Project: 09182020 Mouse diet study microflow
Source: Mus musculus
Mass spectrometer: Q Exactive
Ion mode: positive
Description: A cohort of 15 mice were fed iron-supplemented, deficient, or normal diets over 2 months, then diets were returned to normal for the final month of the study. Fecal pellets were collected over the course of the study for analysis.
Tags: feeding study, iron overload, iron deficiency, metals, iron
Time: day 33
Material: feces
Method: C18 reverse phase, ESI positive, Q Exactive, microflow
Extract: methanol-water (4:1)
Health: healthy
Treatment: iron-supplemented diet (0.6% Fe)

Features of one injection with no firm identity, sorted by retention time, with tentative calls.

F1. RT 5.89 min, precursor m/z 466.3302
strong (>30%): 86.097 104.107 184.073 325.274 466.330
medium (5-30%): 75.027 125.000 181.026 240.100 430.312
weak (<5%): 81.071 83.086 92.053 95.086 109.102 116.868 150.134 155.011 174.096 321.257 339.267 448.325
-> Likely the lipid LPC O-15:1 (C23H48NO6P, [M+H]+). A better scan would help confirm this. Confidence 0.78.
Annotated peaks: 466.330: precursor; 325.274: C20H37O3+ (C3H12NO3P lost); 240.100: C8H19NO5P+; 184.073: C5H15NO4P+; 181.026: C5H10O5P+; 125.000: C2H6O4P+; 104.107: C5H14NO+; 86.097: C5H12N+

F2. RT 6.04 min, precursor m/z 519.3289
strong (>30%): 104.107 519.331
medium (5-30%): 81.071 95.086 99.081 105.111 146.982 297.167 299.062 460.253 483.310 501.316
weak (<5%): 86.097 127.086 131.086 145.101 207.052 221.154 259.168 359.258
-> Precursor loses 2 H2O to 483.310. Fragments with one fitting formula: 145.101 C11H13+, 131.086 C10H11+, 104.107 C5H14NO+, 99.081 C6H11O+, 95.086 C7H11+, 86.097 C5H12N+, 81.071 C6H9+. Possible markers: 104.107 (choline).

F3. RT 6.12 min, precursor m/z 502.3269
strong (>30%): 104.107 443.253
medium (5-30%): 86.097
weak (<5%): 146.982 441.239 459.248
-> Ion C24H50NNaO6P+, likely [M+Na]+ of C24H50NO6P; structure open. Class: Glycerophospholipids. Confidence 0.99.
Annotated peaks: 443.253: C21H41NaO6P+ (C3H9N lost); 104.107: C5H14NO+; 86.097: C5H12N+

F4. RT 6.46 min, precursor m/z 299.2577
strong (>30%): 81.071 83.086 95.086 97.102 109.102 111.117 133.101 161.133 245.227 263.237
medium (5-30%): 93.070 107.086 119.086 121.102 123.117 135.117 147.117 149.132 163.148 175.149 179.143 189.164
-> Ion C18H35O3+, likely [M+H]+ of C18H34O3; structure open. Confidence 0.80.
Structure candidates for C18H34O3 [M+H]+, most likely first: FA 18:1+1O, CCCCCCCCC1OC1CCCCCCCC(=O)O (25%); 10-Oxooctadecanoic acid, CCCCCCCCC(=O)CCCCCCCCC(=O)O (5%); 12-Oxooctadecanoic acid, CCCCCCC(=O)CCCCCCCCCCC(=O)O (4%); not listed (66%)
Annotated peaks: 263.237: C18H31O+ (2 H2O lost); 245.227: C18H29+ (3 H2O lost); 163.148: C12H19+ (C6H16O3 lost); 161.133: C12H17+ (C6H18O3 lost); 149.132: C11H17+ (C7H18O3 lost); 147.117: C11H15+ (C7H20O3 lost); 123.117: C9H15+ (C9H20O3 lost); 119.086: C9H11+ (C9H24O3 lost); 111.117: C8H15+ (C10H20O3 lost); 109.102: C8H13+ (C10H22O3 lost); 107.086: C8H11+ (C10H24O3 lost); 97.102: C7H13+; 95.086: C7H11+; 93.070: C7H9+; 83.086: C6H11+; 81.071: C6H9+

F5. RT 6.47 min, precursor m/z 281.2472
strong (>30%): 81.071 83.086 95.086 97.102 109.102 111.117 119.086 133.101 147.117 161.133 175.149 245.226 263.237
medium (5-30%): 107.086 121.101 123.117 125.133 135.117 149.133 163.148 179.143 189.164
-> Ion C18H33O2+, likely [M+H]+ of C18H32O2; structure open. Class: Fatty Acyls. Confidence 0.83.
Annotated peaks: 263.237: C18H31O+ (H2O lost); 245.226: C18H29+ (2 H2O lost); 179.143: C12H19O+ (C6H14O lost); 163.148: C12H19+ (C6H14O2 lost); 149.133: C11H17+ (C7H16O2 lost); 147.117: C11H15+ (C7H18O2 lost); 125.133: C9H17+ (C9H16O2 lost); 123.117: C9H15+ (C9H18O2 lost); 119.086: C9H11+ (C9H22O2 lost); 111.117: C8H15+ (C10H18O2 lost); 109.102: C8H13+ (C10H20O2 lost); 107.086: C8H11+ (C10H22O2 lost); 97.102: C7H13+ (C11H20O2 lost); 95.086: C7H11+ (C11H22O2 lost); 83.086: C6H11+ (C12H22O2 lost); 81.071: C6H9+

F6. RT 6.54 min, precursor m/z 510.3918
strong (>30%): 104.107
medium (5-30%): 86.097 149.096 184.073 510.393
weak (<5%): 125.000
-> Likely the lipid LPC O-18:0 (C26H56NO6P, [M+H]+). Confidence 0.76.
Annotated peaks: 510.393: precursor; 184.073: C5H15NO4P+; 149.096: C10H13O+; 125.000: C2H6O4P+; 104.107: C5H14NO+; 86.097: C5H12N+

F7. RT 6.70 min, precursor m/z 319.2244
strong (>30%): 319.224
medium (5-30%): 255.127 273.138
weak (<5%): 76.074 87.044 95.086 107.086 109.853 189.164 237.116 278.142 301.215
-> Ion formula C18H32NaO3+; adduct and structure open. This ion alone may not settle the call.

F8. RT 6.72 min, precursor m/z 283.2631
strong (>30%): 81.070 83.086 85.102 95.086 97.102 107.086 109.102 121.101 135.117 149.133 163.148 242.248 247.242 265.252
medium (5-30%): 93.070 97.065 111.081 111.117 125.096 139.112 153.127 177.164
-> Ion formula C18H35O2+; adduct and structure open. Confidence 1.00.
Annotated peaks: 265.252: C18H33O+ (H2O lost); 247.242: C18H31+ (2 H2O lost); 153.127: C10H17O+ (C8H18O lost); 149.133: C11H17+ (C7H18O2 lost); 139.112: C9H15O+ (C9H20O lost); 125.096: C8H13O+ (C10H22O lost); 111.117: C8H15+ (C10H20O2 lost); 111.081: C7H11O+ (C11H24O lost); 109.102: C8H13+ (C10H22O2 lost); 107.086: C8H11+ (C10H24O2 lost); 97.102: C7H13+ (C11H22O2 lost); 97.065: C6H9O+ (C12H26O lost); 95.086: C7H11+ (C11H24O2 lost); 93.070: C7H9+ (C11H26O2 lost); 85.102: C6H13+ (C12H22O2 lost); 83.086: C6H11+; 81.070: C6H9+

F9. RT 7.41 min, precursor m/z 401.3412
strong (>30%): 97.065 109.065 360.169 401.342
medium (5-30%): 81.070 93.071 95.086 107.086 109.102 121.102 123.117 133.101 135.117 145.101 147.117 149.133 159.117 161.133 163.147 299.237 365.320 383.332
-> Ion C27H45O2+, likely [M+H]+ of C27H44O2; structure open. Class: Steroids and steroid derivatives. Confidence 0.90.
Structure candidates for C27H44O2 [M+H]+, most likely first: CC(C)CC(O)CC(C)C1CCC2C3CCC4=CC(=O)CCC4(C)C3CCC12C (7%); 3-oxocholest-4-en-26-ol, CC(CO)CCCC(C)C1CCC2C3CCC4=CC(=O)CCC4(C)C3CCC12C (6%); CC(C)C(=O)CCC(C)C1CCC2C3CCC4=C(O)CCCC4(C)C3CCC12C (5%); not listed (82%)
Annotated peaks: 401.342: precursor; 383.332: C27H43O+ (H2O lost); 365.320: C27H41+ (2 H2O lost); 299.237: C21H31O+ (C6H14O lost); 161.133: C12H17+; 159.117: C12H15+; 149.133: C11H17+; 147.117: C11H15+; 145.101: C11H13+; 123.117: C9H15+; 109.102: C8H13+; 109.065: C7H9O+; 107.086: C8H11+; 97.065: C6H9O+; 95.086: C7H11+; 93.071: C7H9+; 81.070: C6H9+

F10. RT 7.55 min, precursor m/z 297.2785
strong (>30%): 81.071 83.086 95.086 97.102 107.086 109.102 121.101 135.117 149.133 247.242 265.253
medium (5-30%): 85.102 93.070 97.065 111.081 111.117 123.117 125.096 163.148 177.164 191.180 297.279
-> Ion C19H37O2+, likely [M+H]+ of C19H36O2; structure open. Class: Fatty Acyls. Confidence 0.84.
Annotated peaks: 297.279: precursor; 265.253: C18H33O+ (CH4O lost); 247.242: C18H31+ (CH6O2 lost); 163.148: C12H19+ (C7H18O2 lost); 149.133: C11H17+ (C8H20O2 lost); 125.096: C8H13O+ (C11H24O lost); 123.117: C9H15+ (C10H22O2 lost); 111.117: C8H15+ (C11H22O2 lost); 111.081: C7H11O+ (C12H26O lost); 109.102: C8H13+ (C11H24O2 lost); 107.086: C8H11+ (C11H26O2 lost); 97.102: C7H13+; 97.065: C6H9O+; 95.086: C7H11+; 93.070: C7H9+; 85.102: C6H13+; 83.086: C6H11+; 81.071: C6H9+

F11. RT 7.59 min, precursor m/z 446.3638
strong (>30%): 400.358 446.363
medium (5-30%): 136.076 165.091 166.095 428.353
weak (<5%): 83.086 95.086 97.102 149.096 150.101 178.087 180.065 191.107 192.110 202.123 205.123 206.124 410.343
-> Best ion formula, uncertain: C28H48NO3+. A better scan would help confirm this. Confidence 0.84.
Annotated peaks: 446.363: precursor; 428.353: C28H46NO2+ (H2O lost); 410.343: C28H44NO+ (2 H2O lost); 400.358: C27H46NO+ (CH2O2 lost); 202.123: C13H16NO+; 180.065: C9H10NO3+; 165.091: C10H13O2+; 149.096: C10H13O+; 136.076: C8H10NO+; 83.086: C6H11+

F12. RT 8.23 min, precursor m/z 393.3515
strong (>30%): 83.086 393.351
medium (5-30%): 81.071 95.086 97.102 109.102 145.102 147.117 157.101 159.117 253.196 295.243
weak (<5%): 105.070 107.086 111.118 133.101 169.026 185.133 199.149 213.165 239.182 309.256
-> Best ion formula, uncertain: C29H45+. Confidence 0.83.
Structure candidates, most likely first: 7alpha-Hydroxystigmasterol, CCC(C=CC(C)C1CCC2C3C(O)C=C4CC(O)CCC4(C)C3CCC12C)C(C)C as [M+H-2H2O]+ (8%); CCC(C=CC(C)C1CCC2C3C=CC4=CC=CCC4(C)C3CCC12C)C(C)C as [M+H]+ (5%); CCC(C=CC(C)C1CCC2C3CC=C4CC(O)CC(O)C4(C)C3CCC12C)C(C)C as [M+H-2H2O]+ (5%); not listed (82%)
Annotated peaks: 393.351: precursor; 295.243: C22H31+ (C7H14 lost); 253.196: C19H25+ (C10H20 lost); 185.133: C14H17+; 159.117: C12H15+; 157.101: C12H13+; 147.117: C11H15+; 145.102: C11H13+; 109.102: C8H13+; 107.086: C8H11+; 105.070: C8H9+; 97.102: C7H13+; 95.086: C7H11+; 83.086: C6H11+; 81.071: C6H9+

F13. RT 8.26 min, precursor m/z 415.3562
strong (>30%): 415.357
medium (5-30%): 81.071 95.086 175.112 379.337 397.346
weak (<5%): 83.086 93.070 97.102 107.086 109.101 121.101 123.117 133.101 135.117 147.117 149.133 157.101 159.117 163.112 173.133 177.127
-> Ion C28H47O2+, likely [M+H]+ of C28H46O2; structure open. Class: Steroids and steroid derivatives. Confidence 0.82.
Structure candidates for C28H46O2 [M+H]+, most likely first: 7-Ketocampesterol, CC(C)C(C)CCC(C)C1CCC2C3C(=O)C=C4CC(O)CCC4(C)C3CCC12C (12%); CC(C)C(C)CCC(C)C1CCC2C3C(C=O)=C4CC(O)CCC4(C)C3CCC12C (10%); 5a-Campestan-3,6-dion, CC(C)C(C)CCC(C)C1CCC2C3CC(=O)C4CC(=O)CCC4(C)C3CCC12C (4%); CCC(CCCC1CCC2C3C(=O)C=C4CC(O)CCC4(C)C3CCC12C)C(C)C (4%); CC(CCCC(C)(C)C)C1CCC2C3C(=O)C=C4CC(O)CCC4(C)C3CCC12C (3%); not listed (67%)
Annotated peaks: 415.357: precursor; 379.337: C28H43+ (2 H2O lost); 177.127: C12H17O+; 175.112: C12H15O+; 173.133: C13H17+; 163.112: C11H15O+; 159.117: C12H15+; 157.101: C12H13+; 149.133: C11H17+; 147.117: C11H15+; 123.117: C9H15+; 109.101: C8H13+; 107.086: C8H11+; 97.102: C7H13+; 95.086: C7H11+; 93.070: C7H9+; 83.086: C6H11+; 81.071: C6H9+

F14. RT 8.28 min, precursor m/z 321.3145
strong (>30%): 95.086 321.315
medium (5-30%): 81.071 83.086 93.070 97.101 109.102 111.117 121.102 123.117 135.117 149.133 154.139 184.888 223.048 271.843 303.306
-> Ion C22H41O+, likely [M+H-H2O]+ of C22H42O2; structure open. Class: Fatty Acyls. Confidence 0.86.
Annotated peaks: 321.315: precursor; 303.306: C22H39+ (H2O lost); 149.133: C11H17+ (C11H24O lost); 123.117: C9H15+ (C13H26O lost); 111.117: C8H15+; 109.102: C8H13+; 97.101: C7H13+; 95.086: C7H11+; 93.070: C7H9+; 83.086: C6H11+; 81.071: C6H9+

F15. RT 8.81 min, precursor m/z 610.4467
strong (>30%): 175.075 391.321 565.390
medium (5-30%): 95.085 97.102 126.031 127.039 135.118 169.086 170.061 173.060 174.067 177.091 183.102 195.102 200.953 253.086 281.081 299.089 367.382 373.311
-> Precursor loses C2H7N to 565.390. Candidate ion formulas, none certain: C38H60NO5+ (82% of fragment height). Under C38H60NO5+: main product ions: 565.390 C36H53O5+, 391.321 C25H43O3+, 373.311 C25H41O2+, 281.081 C17H13O4+, 253.086 C16H13O3+, 195.102 C11H15O3+, 183.102 C10H15O3+, 177.091 C11H13O2+, 175.075 C11H11O2+, 173.060 C11H9O2+, 170.061 C11H8NO+, 169.086 C9H13O3+, 127.039 C6H7O3+, 97.102 C7H13+, 95.085 C7H11+.
